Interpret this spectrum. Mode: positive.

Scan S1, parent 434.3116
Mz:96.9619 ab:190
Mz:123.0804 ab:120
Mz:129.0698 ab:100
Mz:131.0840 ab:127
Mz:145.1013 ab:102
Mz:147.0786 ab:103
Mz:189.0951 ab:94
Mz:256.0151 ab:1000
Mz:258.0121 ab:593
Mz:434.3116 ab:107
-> Low-mass fragments fit 145.1013 C11H13+, 129.0698 C10H9+.
